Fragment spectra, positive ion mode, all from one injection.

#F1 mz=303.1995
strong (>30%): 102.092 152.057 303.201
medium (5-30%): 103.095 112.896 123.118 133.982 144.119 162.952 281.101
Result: The ion is C15H28NO5+. The selected precursor is its M+1 isotope peak. Observed at 4.0 min. CE 35.

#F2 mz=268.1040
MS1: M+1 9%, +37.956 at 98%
strong (>30%): 152.057 [C5H6N5O+]
medium (5-30%): 59.049 [C3H7O+] 135.031 [C5H3N4O+] 136.062 [C5H6N5+] 137.046 [C5H5N4O+]
weak (<5%): 110.035 112.896 117.055 153.041 167.077
Result: [M+H]+ of C10H13N5O4; best candidate, uncertain: 2'-Deoxyguanosine, N=c1nc(O)c2ncn(C3CC(O)C(CO)O3)c2[nH]1. Confidence 0.57. Observed at 4.0 min. CE 35.
Ranked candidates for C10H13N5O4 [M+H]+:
- 57% 2'-Deoxyguanosine, N=c1nc(O)c2ncn(C3CC(O)C(CO)O3)c2[nH]1
- 43% none of these

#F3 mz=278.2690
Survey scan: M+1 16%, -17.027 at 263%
strong (>30%): 59.050 [C3H7O+] 71.086 [C5H11+] 103.076 [C5H11O2+]
medium (5-30%): 57.070 [C4H9+] 85.102 [C6H13+] 121.086 [C5H13O3+] 219.057
weak (<5%): 256.183
Result: Tentatively 1-[2-(2-methoxyethoxy)ethoxy]decane, CCCCCCCCCCOCCOCCOC or a related isomer (C15H32O3, [M+NH4]+). Likely class: Organooxygen compounds. Confidence 0.52. Observed at 4.0 min. CE 35.
Ranked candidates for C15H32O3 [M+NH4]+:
- 52% 1-[2-(2-methoxyethoxy)ethoxy]decane, CCCCCCCCCCOCCOCCOC
- 4% 2-(1-decoxypropan-2-yloxy)ethanol, CCCCCCCCCCOCC(C)OCCO
- 44% none of these

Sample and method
Source: Vibrio cholerae
Mass spectrometer: Thermo Fusion Orbitrap
Method: hilic pos
Material: bacterial cells
Strain: N16961 background
Sample: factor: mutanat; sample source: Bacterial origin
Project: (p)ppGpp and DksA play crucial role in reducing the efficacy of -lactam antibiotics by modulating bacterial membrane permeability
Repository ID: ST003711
